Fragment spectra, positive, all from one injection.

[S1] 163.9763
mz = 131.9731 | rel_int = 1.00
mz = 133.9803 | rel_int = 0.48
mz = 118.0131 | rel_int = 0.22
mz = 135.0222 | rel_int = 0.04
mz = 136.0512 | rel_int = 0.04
Likely inorganic or metal-containing ion. This scan alone may not settle the call. Observed at 1085 s.

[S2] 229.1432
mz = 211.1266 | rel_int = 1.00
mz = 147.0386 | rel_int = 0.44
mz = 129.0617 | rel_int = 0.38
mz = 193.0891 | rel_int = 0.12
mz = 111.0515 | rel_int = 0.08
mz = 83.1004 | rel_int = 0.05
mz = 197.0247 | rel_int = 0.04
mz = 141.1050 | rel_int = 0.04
Best ion formula, uncertain: C12H21O4+. This scan alone may not settle the call. Some main peaks are unassigned, so the spectrum may be mixed. Observed at 1086 s.

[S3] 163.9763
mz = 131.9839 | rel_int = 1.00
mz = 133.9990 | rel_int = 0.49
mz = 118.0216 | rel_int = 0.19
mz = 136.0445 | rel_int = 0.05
Likely nickel adduct ion: NiC7H6O+. This scan alone may not settle the call. Observed at 1087 s.

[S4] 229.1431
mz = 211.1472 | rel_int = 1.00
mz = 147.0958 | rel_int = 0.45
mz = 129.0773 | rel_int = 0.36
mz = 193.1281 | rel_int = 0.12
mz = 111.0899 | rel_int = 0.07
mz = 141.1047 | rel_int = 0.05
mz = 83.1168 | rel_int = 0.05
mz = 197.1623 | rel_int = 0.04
The ion is C12H21O4+. This scan alone may not settle the call. Some main peaks are unassigned, so the spectrum may be mixed. Observed at 1087 s.

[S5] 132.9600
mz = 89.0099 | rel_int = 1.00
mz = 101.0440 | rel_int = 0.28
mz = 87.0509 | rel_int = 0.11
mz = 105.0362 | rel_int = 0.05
Likely inorganic or metal-containing ion. This scan alone may not settle the call. Observed at 1087 s.

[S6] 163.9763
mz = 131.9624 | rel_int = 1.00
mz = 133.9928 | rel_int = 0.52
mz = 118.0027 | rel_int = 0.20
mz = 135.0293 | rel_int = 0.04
Likely inorganic or metal-containing ion. This scan alone may not settle the call. Observed at 1088 s.

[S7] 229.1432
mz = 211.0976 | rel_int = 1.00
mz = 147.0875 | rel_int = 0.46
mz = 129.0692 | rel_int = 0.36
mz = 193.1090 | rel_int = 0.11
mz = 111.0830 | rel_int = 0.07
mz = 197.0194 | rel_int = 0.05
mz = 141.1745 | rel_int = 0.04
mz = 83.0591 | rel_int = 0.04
Best ion formula, uncertain: C12H21O4+. This scan alone may not settle the call. Some main peaks are unassigned, so the spectrum may be mixed. Observed at 1088 s.

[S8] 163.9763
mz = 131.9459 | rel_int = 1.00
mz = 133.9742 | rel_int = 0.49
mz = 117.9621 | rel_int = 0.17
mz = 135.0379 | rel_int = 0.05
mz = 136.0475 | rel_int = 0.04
Likely inorganic or metal-containing ion. This scan alone may not settle the call. Observed at 1089 s.

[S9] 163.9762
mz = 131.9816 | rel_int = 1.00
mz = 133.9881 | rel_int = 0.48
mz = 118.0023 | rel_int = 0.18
Likely inorganic or metal-containing ion. This scan alone may not settle the call. Observed at 1090 s.

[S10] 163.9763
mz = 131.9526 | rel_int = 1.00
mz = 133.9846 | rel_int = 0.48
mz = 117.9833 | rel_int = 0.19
Likely inorganic or metal-containing ion. This scan alone may not settle the call. Observed at 1091 s.

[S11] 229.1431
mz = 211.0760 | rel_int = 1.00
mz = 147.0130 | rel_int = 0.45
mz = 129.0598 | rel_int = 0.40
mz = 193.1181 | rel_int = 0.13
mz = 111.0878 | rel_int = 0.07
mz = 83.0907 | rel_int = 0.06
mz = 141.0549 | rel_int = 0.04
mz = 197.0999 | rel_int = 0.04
Best ion formula, uncertain: C12H21O4+. This scan alone may not settle the call. Some main peaks are unassigned, so the spectrum may be mixed. Observed at 1091 s.

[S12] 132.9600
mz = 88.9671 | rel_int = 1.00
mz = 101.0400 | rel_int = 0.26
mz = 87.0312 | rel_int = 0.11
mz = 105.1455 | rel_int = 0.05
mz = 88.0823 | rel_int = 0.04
Likely inorganic or metal-containing ion. This scan alone may not settle the call. Observed at 1091 s.

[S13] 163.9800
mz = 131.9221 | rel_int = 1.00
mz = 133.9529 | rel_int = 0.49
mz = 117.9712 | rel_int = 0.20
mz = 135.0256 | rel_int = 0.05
Likely inorganic or metal-containing ion. Observed at 1092 s.

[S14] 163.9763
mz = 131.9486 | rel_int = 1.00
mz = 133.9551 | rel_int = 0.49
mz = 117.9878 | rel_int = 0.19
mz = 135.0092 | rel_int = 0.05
Likely inorganic or metal-containing ion. Observed at 1093 s.

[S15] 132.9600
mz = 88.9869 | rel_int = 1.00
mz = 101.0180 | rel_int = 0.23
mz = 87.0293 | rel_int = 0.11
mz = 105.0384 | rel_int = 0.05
Likely inorganic or metal-containing ion. Observed at 1094 s.

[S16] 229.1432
mz = 211.1335 | rel_int = 1.00 | annotation = C12H19O3+ (H2O lost)
mz = 147.0421 | rel_int = 0.43
mz = 129.0439 | rel_int = 0.36
mz = 193.1061 | rel_int = 0.15
mz = 111.0673 | rel_int = 0.07
mz = 196.9942 | rel_int = 0.06
mz = 83.0841 | rel_int = 0.05 | annotation = C6H11+ (C6H10O4 lost)
mz = 141.0909 | rel_int = 0.04 | annotation = C8H13O2+ (C4H8O2 lost)
The ion is C12H21O4+. This scan alone may not settle the call. Observed at 1094 s.

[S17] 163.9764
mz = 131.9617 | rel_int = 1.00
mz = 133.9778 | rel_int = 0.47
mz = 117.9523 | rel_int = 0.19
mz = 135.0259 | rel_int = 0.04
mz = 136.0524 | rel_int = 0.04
Likely iron adduct ion: FeC3H8O4+. This scan alone may not settle the call. Observed at 1094 s.

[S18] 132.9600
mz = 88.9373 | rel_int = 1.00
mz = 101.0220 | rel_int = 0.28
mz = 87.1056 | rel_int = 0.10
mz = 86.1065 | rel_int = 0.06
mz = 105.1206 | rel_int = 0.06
Likely inorganic or metal-containing ion. This scan alone may not settle the call. Observed at 1095 s.

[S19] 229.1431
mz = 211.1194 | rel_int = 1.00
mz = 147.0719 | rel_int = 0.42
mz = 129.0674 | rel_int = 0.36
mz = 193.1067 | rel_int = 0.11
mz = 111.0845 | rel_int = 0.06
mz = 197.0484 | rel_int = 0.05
Best ion formula, uncertain: C12H21O4+. This scan alone may not settle the call. Some main peaks are unassigned, so the spectrum may be mixed. Observed at 1095 s.

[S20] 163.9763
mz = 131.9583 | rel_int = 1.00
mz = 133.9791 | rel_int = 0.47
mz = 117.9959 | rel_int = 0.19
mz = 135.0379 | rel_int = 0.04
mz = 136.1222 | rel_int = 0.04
Likely inorganic or metal-containing ion. This scan alone may not settle the call. Observed at 1095 s.

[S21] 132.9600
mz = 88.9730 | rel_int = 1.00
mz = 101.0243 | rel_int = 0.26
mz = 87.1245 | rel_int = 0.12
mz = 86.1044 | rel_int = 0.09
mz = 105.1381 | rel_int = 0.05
Likely inorganic or metal-containing ion. This scan alone may not settle the call. Observed at 1096 s.

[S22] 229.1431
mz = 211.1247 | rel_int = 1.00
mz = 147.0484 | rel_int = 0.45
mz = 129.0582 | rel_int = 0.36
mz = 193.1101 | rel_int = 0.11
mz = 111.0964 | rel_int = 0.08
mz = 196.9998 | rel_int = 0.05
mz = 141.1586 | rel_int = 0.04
Best ion formula, uncertain: C12H21O4+. This scan alone may not settle the call. Some main peaks are unassigned, so the spectrum may be mixed. Observed at 1096 s.

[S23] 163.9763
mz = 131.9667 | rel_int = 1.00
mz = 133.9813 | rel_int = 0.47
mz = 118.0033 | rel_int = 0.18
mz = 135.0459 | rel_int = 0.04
Likely inorganic or metal-containing ion. This scan alone may not settle the call. Observed at 1097 s.

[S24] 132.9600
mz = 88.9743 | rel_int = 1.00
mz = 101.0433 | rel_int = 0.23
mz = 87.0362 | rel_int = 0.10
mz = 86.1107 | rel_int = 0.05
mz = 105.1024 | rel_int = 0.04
Likely inorganic or metal-containing ion. This scan alone may not settle the call. Observed at 1098 s.

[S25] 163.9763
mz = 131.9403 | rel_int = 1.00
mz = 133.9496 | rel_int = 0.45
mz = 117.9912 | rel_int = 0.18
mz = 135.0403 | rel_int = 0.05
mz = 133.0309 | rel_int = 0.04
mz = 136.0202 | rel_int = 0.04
Likely inorganic or metal-containing ion. This scan alone may not settle the call. Observed at 1098 s.

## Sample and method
Source: Homo sapiens
Acquired on: LTQ Orbitrap Velos (Thermo Scientific)
Study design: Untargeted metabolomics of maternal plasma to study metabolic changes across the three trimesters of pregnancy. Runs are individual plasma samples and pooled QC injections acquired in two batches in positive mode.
Material: maternal plasma
Study: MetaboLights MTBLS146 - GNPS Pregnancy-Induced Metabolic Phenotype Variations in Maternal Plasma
Keywords: Homo sapiens
